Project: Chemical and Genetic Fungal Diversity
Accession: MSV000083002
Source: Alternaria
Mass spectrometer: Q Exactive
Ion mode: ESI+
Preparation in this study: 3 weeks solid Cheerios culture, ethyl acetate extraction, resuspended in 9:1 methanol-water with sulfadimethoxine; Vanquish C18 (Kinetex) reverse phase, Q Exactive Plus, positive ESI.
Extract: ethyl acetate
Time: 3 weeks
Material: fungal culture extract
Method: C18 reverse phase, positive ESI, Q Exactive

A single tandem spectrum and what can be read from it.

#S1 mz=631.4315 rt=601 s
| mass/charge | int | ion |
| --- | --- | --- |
| 631.4307 | 100 | C39H60NaO5+ (precursor) |
| 491.3849 | 37 | C32H52NaO2+ (loss of C7H8O3) |
| 277.2156 | 29 | C18H29O2+ |
| 613.4804 | 16 |  |
| 81.0697 | 16 | C6H9+ |
| 337.2728 | 13 | C21H37O3+ |
| 163.0362 | 12 | C7H8NaO3+ |
| 151.1114 | 11 | C10H15O+ |
| 67.0542 | 11 | C5H7+ |
| 95.0853 | 11 | C7H11+ |
| 93.0697 | 9 | C7H9+ |
| 69.0698 | 8 | C5H9+ |
| 107.0853 | 8 | C8H11+ |
| 492.3885 | 8 |  |
| 109.1010 | 7 | C8H13+ |
| 351.2519 | 7 | C21H35O4+ |
| 161.1322 | 7 | C12H17+ |
| 133.1009 | 6 | C10H13+ |
| 147.1165 | 6 | C11H15+ |
| 135.1166 | 5 | C10H15+ |
| 351.1920 | 5 | C21H28NaO3+ |
| 79.0541 | 5 | C6H7+ |
| 95.0489 | 5 | C6H7O+ |
| 105.0697 | 5 | C8H9+ |
| 121.1009 | 5 |  |
| 83.0854 | 5 | C6H11+ |
| 119.0853 | 4 | C9H11+ |
| 179.1427 | 4 | C12H19O+ |
| 149.1322 | 4 | C11H17+ |
| 614.4850 | 4 |  |
| 97.1010 | 3 | C7H13+ |
| 55.0545 | 3 | C4H7+ |
| 123.1165 | 3 | C9H15+ |
| 91.0540 | 3 | C7H7+ |
| 71.0855 | 3 | C5H11+ |
| 278.2192 | 3 |  |
Assignment: Best ion formula, uncertain: C39H60NaO5+. This scan alone may not settle the call.
